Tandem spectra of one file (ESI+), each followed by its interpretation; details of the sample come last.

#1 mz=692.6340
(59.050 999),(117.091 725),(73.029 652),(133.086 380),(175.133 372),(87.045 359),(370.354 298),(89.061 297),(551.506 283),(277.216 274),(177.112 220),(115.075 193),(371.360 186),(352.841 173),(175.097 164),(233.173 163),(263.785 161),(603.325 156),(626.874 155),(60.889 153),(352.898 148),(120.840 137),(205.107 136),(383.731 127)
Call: Best ion formula, uncertain: C47H82NO2+. tR 1305 s. CE 20.
Peaks:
- 277.216: C18H29O2+
- 117.091: C6H13O2+
- 115.075: C6H11O2+
- 87.045: C4H7O2+
- 73.029: C3H5O2+
- 59.050: C3H7O+

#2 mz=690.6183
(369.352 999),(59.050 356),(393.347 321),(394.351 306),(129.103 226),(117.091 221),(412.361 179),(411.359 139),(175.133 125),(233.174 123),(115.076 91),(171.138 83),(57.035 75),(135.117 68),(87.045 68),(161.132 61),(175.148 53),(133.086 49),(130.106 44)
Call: Best ion formula, uncertain: C47H80NO2+. Likely class: Steroids and steroid derivatives. tR 1305 s. CE 20.
Peaks:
- 412.361: C28H46NO+
- 411.359: C29H47O+
- 394.351: C28H44N+
- 369.352: C27H45+
- 175.148: C13H19+
- 171.138: C10H19O2+
- 161.132: C12H17+
- 135.117: C10H15+
- 117.091: C6H13O2+
- 115.076: C6H11O2+
- 87.045: C4H7O2+
- 59.050: C3H7O+
- 57.035: C3H5O+

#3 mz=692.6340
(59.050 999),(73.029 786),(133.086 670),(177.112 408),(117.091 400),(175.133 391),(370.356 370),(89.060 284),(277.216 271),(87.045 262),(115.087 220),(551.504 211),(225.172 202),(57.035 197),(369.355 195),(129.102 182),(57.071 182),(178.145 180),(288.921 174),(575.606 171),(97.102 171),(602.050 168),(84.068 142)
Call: Best ion formula, uncertain: C47H82NO2+. This scan alone may not settle the call. tR 1307 s. CE 20.
Peaks:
- 369.355: C27H45+
- 277.216: C18H29O2+
- 117.091: C6H13O2+
- 97.102: C7H13+
- 87.045: C4H7O2+
- 73.029: C3H5O2+
- 59.050: C3H7O+
- 57.071: C4H9+
- 57.035: C3H5O+

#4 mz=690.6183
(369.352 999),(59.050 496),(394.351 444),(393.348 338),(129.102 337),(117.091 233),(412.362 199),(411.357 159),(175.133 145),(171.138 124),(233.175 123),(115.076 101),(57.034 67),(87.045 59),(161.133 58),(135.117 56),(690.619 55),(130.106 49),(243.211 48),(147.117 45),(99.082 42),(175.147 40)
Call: Likely the lipid CE 20:4 (C47H76O2, [M+NH4]+). tR 1307 s. CE 20.
Peaks:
- 690.619: C47H80NO2+ precursor
- 369.352: C27H45+
- 243.211: C18H27+
- 175.147: C13H19+
- 171.138: C10H19O2+
- 161.133: C12H17+
- 147.117: C11H15+
- 135.117: C10H15+
- 117.091: C6H13O2+
- 115.076: C6H11O2+
- 99.082: C6H11O+
- 87.045: C4H7O2+
- 59.050: C3H7O+
- 57.034: C3H5O+

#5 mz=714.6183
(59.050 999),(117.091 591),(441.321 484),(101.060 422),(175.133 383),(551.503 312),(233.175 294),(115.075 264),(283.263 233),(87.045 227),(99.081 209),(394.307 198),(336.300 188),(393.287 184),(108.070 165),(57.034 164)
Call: Best ion formula, uncertain: C47H81NNaO2+. Another ion of the same compound would help confirm this. tR 1308 s. CE 20.
Peaks:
- 283.263: C18H35O2+
- 117.091: C6H13O2+
- 115.075: C6H11O2+
- 101.060: C5H9O2+
- 99.081: C6H11O+
- 87.045: C4H7O2+
- 59.050: C3H7O+
- 57.034: C3H5O+

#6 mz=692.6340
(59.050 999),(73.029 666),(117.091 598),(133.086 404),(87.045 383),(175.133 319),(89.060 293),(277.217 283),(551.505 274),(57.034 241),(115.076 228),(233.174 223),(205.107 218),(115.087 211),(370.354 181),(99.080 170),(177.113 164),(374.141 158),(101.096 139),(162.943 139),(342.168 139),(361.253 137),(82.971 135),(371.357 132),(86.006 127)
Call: Best ion formula, uncertain: C47H82NO2+. tR 1309 s. CE 20.
Peaks:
- 361.253: C26H33O+
- 277.217: C18H29O2+
- 117.091: C6H13O2+
- 115.076: C6H11O2+
- 101.096: C6H13O+
- 99.080: C6H11O+
- 87.045: C4H7O2+
- 73.029: C3H5O2+
- 59.050: C3H7O+
- 57.034: C3H5O+

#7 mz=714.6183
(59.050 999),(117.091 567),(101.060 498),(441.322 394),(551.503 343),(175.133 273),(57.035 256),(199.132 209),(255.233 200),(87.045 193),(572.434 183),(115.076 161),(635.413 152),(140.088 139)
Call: Best ion formula, uncertain: C47H81NNaO2+. Another ion of the same compound would help confirm this. tR 1310 s. CE 20.
Peaks:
- 255.233: C16H31O2+
- 117.091: C6H13O2+
- 115.076: C6H11O2+
- 101.060: C5H9O2+
- 87.045: C4H7O2+
- 59.050: C3H7O+
- 57.035: C3H5O+

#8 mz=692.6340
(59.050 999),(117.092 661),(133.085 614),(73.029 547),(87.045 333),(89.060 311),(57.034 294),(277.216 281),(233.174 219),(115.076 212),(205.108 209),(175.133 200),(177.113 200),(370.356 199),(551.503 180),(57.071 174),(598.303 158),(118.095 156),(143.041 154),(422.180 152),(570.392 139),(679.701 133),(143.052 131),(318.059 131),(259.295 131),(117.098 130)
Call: Best ion formula, uncertain: C47H82NO2+. tR 1311 s. CE 20.
Peaks:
- 277.216: C18H29O2+
- 117.092: C6H13O2+
- 115.076: C6H11O2+
- 87.045: C4H7O2+
- 73.029: C3H5O2+
- 59.050: C3H7O+
- 57.071: C4H9+
- 57.034: C3H5O+

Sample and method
Sample origin: Homo sapiens
Acquired on: Thermo Q Exactive Plus Orbitrap
Study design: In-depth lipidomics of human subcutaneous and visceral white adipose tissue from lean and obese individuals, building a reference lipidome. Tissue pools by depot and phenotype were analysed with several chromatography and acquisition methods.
Clinical group: lean
Material: adipose tissue
This injection: depot location: Subcutaneous
Data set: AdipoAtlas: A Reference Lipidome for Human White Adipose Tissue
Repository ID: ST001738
